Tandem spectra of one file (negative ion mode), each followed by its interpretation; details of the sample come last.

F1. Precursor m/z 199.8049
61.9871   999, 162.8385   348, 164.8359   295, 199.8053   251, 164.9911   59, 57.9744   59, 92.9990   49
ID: Likely inorganic or metal-containing ion. The spectrum may be mixed. It comes off at 590 s. Energy setting: 30.

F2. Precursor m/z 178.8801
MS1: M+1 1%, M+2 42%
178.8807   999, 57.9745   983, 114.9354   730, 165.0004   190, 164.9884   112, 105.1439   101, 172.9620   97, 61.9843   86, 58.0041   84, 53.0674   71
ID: Likely inorganic or metal-containing ion. A better scan would help confirm this. It comes off at 590 s. Energy setting: 30.

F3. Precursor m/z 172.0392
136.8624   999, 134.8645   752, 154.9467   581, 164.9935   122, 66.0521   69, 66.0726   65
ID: Likely inorganic or metal-containing ion. The spectrum may be mixed. It comes off at 591 s. Energy setting: 30.

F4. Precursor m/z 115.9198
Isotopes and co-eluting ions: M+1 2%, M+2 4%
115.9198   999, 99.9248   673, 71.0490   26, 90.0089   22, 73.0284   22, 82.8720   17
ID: Likely inorganic or metal-containing ion. A better scan would help confirm this. It comes off at 591 s. Energy setting: 30.

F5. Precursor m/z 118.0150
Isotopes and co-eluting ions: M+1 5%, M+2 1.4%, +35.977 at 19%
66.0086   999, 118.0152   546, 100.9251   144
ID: Best ion formula, uncertain: C3H4NO4-. A better scan would help confirm this. It comes off at 591 s. Energy setting: 30.

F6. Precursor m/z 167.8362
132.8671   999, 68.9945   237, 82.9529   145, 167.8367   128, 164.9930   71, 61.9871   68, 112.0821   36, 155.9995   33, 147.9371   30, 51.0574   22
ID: Likely inorganic or metal-containing ion. It comes off at 592 s. Energy setting: 30.

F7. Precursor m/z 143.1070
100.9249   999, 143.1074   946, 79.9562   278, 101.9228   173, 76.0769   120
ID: Likely inorganic or metal-containing ion. A better scan would help confirm this. The spectrum may be mixed. It comes off at 592 s. Energy setting: 30.

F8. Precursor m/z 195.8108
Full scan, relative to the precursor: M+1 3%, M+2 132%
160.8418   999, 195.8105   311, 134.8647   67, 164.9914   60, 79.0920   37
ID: Likely inorganic or metal-containing ion. It comes off at 593 s. Energy setting: 30.

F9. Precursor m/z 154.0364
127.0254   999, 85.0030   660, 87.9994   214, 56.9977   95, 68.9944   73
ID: Neutral losses: HCN to 127.0254. The spectrum may be mixed. It comes off at 593 s. Energy setting: 30.

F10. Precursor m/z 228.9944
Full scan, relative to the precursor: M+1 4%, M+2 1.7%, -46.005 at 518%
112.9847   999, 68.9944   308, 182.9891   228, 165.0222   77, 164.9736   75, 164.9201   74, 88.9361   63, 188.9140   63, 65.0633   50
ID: Ion formula C4H3F6O4-; adduct and structure open. Another ion of the same compound would help confirm this. It comes off at 594 s. Energy setting: 30.

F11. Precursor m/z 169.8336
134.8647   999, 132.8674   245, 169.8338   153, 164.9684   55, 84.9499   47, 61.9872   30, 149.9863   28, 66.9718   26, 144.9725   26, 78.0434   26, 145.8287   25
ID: Likely inorganic or metal-containing ion. It comes off at 594 s. Energy setting: 30.

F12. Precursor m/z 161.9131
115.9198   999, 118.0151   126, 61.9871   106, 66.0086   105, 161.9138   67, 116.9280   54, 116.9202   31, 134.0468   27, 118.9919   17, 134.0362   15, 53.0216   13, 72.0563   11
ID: Likely inorganic or metal-containing ion. It comes off at 594 s. Energy setting: 30.

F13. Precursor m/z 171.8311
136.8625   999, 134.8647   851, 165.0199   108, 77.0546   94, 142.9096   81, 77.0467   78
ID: Likely inorganic or metal-containing ion. The spectrum may be mixed. It comes off at 595 s. Energy setting: 30.

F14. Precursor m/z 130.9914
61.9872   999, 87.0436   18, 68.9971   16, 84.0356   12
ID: Likely inorganic or metal-containing ion. A better scan would help confirm this. It comes off at 596 s. Energy setting: 30.

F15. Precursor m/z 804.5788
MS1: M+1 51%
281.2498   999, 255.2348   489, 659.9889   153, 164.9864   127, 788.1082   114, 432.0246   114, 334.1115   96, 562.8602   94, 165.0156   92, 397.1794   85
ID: Tentatively the lipid PC 34:1 (C42H82NO8P, [M+HCOO]-). It comes off at 596 s. Energy setting: 30.
Peak assignments: 397.1794 C20H30O6P-; 281.2498 C18H33O2-; 255.2348 C16H31O2-

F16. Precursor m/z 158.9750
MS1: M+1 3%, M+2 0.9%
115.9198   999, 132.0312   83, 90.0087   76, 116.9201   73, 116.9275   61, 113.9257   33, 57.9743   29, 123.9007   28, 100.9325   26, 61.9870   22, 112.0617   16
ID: Likely inorganic or metal-containing ion. It comes off at 597 s. Energy setting: 30.

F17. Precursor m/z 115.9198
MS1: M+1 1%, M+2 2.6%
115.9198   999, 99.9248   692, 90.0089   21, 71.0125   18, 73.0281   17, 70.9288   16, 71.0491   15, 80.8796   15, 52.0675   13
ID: Likely inorganic or metal-containing ion. It comes off at 598 s. Energy setting: 30.

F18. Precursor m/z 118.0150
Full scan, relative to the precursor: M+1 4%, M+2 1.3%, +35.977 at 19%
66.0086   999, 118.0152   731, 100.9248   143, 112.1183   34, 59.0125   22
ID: Ion formula C3H4NO4-; adduct and structure open. A better scan would help confirm this. It comes off at 598 s. Energy setting: 30.

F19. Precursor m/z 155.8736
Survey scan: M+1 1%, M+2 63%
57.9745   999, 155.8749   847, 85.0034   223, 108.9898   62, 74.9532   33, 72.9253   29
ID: Likely inorganic or metal-containing ion. A better scan would help confirm this. It comes off at 598 s. Energy setting: 30.

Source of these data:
Mass spectrometer: Thermo Q Exactive Orbitrap
Preparation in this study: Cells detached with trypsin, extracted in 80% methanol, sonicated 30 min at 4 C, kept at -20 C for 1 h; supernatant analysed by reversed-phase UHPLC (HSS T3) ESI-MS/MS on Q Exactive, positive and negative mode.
Method: negative mode, reversed phase
Run type: pooled QC
Sample: chromatography: Reversed phase; Acquity UPLC HSS T3 (150 x 2.1mm,1.8um); material: Cultured cells
Study: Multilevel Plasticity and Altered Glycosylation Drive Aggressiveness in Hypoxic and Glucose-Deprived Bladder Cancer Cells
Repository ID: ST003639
